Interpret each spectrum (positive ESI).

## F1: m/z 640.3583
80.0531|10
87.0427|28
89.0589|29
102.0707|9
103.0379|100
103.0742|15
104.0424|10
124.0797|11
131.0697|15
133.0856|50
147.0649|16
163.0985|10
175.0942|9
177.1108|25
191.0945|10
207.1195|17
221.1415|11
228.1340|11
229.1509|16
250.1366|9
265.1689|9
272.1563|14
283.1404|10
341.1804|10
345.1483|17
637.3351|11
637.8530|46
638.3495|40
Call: By mass alone: 133.0856 C6H13O3+, 103.0379 C4H7O3+, 89.0589 C4H9O2+. No formula scored well. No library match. Observed at 3.7 min.

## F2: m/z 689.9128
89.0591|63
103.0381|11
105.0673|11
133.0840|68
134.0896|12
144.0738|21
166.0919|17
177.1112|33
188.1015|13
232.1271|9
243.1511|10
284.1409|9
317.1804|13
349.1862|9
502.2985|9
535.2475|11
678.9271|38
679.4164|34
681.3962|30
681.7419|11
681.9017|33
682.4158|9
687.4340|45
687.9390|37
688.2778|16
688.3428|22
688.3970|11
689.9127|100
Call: By mass alone: 103.0381 C4H7O3+, 89.0591 C4H9O2+. No formula scored well. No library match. Observed at 3.7 min.

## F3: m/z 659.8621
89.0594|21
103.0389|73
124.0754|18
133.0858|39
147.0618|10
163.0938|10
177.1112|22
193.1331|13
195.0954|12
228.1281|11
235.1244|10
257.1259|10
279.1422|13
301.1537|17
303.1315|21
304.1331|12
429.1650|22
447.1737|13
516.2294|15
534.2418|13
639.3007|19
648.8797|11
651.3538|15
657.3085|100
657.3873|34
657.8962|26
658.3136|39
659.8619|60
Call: By mass alone: 133.0858 C6H13O3+, 124.0754 C7H10NO+, 103.0389 C4H7O3+, 89.0594 C4H9O2+. No formula scored well. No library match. Observed at 3.7 min.

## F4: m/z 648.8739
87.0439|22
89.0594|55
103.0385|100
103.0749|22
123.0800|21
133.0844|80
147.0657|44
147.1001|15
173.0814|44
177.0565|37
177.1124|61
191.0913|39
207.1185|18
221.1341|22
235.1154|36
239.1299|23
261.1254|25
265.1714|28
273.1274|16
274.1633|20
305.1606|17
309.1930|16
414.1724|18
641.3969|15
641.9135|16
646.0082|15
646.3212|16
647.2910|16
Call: By mass alone: 123.0800 C8H11O+, 103.0385 C4H7O3+, 89.0594 C4H9O2+, 87.0439 C4H7O2+. No formula scored well. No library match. Observed at 3.7 min.

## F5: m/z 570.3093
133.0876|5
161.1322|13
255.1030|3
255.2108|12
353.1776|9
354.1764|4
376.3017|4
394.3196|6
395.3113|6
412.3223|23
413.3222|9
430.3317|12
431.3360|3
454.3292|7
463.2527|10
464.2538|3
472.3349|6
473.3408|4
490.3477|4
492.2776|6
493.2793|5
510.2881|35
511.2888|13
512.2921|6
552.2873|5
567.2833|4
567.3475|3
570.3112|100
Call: Losses from the precursor: C2H4O2 to 510.2881. By mass alone: 161.1322 C12H17+. No formula scored well. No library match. Observed at 3.7 min.

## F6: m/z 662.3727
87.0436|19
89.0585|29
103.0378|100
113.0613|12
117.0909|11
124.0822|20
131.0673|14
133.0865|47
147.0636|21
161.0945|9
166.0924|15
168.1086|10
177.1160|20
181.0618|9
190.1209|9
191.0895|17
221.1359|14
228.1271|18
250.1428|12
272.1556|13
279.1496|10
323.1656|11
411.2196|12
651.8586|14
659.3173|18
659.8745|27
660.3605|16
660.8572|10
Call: By mass alone: 117.0909 C6H13O2+, 103.0378 C4H7O3+, 89.0585 C4H9O2+, 87.0436 C4H7O2+. No formula scored well. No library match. Observed at 3.7 min.

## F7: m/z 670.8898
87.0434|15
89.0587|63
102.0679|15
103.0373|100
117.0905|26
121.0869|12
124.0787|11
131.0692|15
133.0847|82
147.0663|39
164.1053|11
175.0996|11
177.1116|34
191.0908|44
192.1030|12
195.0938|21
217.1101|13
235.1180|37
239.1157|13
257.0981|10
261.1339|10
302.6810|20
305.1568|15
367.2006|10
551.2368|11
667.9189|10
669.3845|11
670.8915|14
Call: By mass alone: 89.0587 C4H9O2+, 87.0434 C4H7O2+. No formula scored well. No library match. Observed at 3.7 min.

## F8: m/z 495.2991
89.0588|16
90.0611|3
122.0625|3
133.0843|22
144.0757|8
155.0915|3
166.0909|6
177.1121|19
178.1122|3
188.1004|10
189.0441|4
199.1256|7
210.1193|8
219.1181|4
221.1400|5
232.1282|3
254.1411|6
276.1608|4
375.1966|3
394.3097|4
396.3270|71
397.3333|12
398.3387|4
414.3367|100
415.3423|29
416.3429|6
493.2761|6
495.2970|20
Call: By mass alone: 144.0757 C5H10N3O2+, 89.0588 C4H9O2+. No formula scored well. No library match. Observed at 3.7 min.

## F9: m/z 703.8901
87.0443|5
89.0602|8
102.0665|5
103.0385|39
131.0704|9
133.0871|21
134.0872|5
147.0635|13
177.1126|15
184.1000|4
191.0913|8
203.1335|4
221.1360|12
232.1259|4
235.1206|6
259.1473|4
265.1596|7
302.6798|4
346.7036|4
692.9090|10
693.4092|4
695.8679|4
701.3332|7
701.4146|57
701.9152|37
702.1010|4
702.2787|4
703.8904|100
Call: By mass alone: 131.0704 C6H11O3+, 103.0385 C4H7O3+, 89.0602 C4H9O2+, 87.0443 C4H7O2+. No formula scored well. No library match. Observed at 3.7 min.

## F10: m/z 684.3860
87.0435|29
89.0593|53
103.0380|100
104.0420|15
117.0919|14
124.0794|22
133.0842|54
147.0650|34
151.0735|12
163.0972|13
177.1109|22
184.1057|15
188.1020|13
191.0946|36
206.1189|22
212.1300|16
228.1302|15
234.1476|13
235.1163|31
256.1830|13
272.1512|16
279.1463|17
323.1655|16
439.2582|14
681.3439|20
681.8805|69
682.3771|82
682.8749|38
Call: By mass alone: 103.0380 C4H7O3+, 89.0593 C4H9O2+, 87.0435 C4H7O2+. No formula scored well. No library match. Observed at 3.7 min.

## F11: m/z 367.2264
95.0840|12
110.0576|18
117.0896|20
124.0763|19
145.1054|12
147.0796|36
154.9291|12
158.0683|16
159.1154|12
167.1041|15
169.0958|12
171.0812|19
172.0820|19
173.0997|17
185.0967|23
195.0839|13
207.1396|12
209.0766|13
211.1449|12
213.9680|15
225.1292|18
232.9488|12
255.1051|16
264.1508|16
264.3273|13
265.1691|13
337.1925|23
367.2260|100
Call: Ion formula probably C24H31O3+. Some main peaks are unassigned, so the spectrum may be mixed. Observed at 3.7 min.

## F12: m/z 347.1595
85.0261|10
115.0377|21 "C5H7O3+"
136.0775|11
138.0608|13
148.0757|16 "C9H10NO+"
152.0735|11
162.0811|14
170.0808|11 "C8H12NO3+"
174.0912|14 "C11H12NO+"
188.0680|23
189.1014|23 "C11H13N2O+"
190.0829|22
191.0799|86 "C10H11N2O2+"
212.0906|28 "C10H14NO4+"
215.1119|14
216.1037|51
217.1005|15 "C17H13+"
226.1080|17 "C14H14N2O+•"
231.1102|21
232.1175|12 "C10H18NO5+"
233.1297|21
241.1329|9 "C15H17N2O+"
243.1090|14 "C11H17NO5+•"
287.1380|10 "C16H19N2O3+"
289.1182|11 "C15H17N2O4+"
329.1461|26
330.1528|10
347.1580|100 "C18H23N2O5+ precursor"
Call: Ion formula probably C18H23N2O5+. Confidence 0.59. Observed at 3.8 min.

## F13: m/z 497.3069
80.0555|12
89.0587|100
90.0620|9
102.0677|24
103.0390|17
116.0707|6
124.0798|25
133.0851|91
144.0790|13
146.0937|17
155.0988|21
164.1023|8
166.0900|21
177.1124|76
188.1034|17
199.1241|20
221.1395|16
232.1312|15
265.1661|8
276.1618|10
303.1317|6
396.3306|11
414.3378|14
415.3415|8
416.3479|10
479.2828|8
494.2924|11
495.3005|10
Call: By mass alone: 116.0707 C5H10NO2+, 103.0390 C4H7O3+, 89.0587 C4H9O2+. No formula scored well. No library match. Observed at 3.8 min.

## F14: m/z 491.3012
80.0536|13
87.0433|12 "C4H7O2+"
89.0589|90
102.0672|28
103.0387|34 "C4H7O3+"
124.0802|14
133.0849|100
134.0894|7
144.0775|8
146.0912|7
155.0984|29
164.1042|13
166.0893|12
168.1059|9
173.0809|20 "C8H13O4+"
177.1118|63
188.1057|8
195.0917|12
199.1218|14
210.1144|7
217.1074|15 "C10H17O5+"
221.1375|17
243.1529|10
283.1453|9
396.3274|9
414.3397|15
488.5968|13
489.2625|9
Call: Ion formula probably C28H43O7+. Another ion of the same compound would help confirm this. Confidence 0.54. Observed at 3.8 min.

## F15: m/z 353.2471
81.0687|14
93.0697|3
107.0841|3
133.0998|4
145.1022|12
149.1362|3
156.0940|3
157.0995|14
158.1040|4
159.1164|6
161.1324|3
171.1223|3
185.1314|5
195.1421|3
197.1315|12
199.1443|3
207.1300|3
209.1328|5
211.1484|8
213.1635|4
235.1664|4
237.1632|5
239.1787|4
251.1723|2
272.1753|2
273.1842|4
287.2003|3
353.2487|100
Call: By mass alone: 161.1324 C12H17+, 159.1164 C12H15+, 133.0998 C10H13+, 93.0697 C7H9+, 81.0687 C6H9+. No formula scored well. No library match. Observed at 3.8 min.

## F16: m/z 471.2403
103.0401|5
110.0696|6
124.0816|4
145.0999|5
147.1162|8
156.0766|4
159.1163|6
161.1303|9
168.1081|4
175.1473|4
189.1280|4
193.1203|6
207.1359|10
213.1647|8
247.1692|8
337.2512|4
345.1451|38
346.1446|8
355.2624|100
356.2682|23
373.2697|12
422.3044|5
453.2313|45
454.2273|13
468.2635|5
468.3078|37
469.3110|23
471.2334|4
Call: C24H39O7S+; most likely C24H38O7S as [M+H]+. No structure assigned. Some main peaks are unassigned, so the spectrum may be mixed. Observed at 3.8 min.

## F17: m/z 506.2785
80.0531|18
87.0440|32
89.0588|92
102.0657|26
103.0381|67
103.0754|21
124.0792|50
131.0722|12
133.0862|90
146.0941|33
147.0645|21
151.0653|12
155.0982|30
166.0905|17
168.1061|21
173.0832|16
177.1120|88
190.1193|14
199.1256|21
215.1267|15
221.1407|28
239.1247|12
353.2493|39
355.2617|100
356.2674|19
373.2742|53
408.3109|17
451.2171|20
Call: By mass alone: 133.0862 C6H13O3+, 103.0754 C5H11O2+, 103.0381 C4H7O3+, 102.0657 C3H8N3O+, 89.0588 C4H9O2+, 87.0440 C4H7O2+. No formula scored well. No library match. Observed at 3.8 min.

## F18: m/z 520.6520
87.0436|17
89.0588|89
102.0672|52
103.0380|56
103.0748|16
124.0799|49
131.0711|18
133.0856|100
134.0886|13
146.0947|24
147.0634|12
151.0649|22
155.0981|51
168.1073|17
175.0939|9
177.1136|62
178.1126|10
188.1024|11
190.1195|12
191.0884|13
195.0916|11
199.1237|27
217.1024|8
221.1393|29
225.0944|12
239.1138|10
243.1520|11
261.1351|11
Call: By mass alone: 133.0856 C6H13O3+, 103.0380 C4H7O3+, 89.0588 C4H9O2+, 87.0436 C4H7O2+. No formula scored well. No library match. Observed at 3.8 min.

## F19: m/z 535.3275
87.0430|11 "C4H7O2+"
89.0588|72
102.0674|29
103.0380|14 "C4H7O3+"
117.0904|8 "C6H13O2+"
124.0801|22
131.0707|11 "C6H11O3+"
133.0856|100
142.9373|7
146.0935|12
147.0646|10 "C6H11O4+"
151.0627|8
155.0991|27
168.1053|12
173.0826|14
175.0949|10 "C8H15O4+"
177.1108|63
188.1042|8
195.0906|10
199.1280|17
221.1360|24
235.1191|6
243.1523|15
253.1260|6 "C10H21O7+"
255.1312|12
261.1335|9 "C12H21O6+"
533.2092|8
533.2644|7
Call: Ion formula probably C30H47O8+. This scan alone may not settle the call. Confidence 0.74. Observed at 3.8 min.

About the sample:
Organism or sample type: Homo sapiens
Instrument: maXis impact HD
Study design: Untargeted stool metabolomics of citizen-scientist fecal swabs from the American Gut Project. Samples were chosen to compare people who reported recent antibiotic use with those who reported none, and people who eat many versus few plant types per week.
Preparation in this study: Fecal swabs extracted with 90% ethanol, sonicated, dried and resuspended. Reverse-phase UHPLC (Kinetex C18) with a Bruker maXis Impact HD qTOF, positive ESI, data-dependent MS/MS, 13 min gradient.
Material: stool (fecal swab)
Method: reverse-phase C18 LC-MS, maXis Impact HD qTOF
Extract: 90% ethanol-water
Study: American Gut Phase 1 - Metabolomics
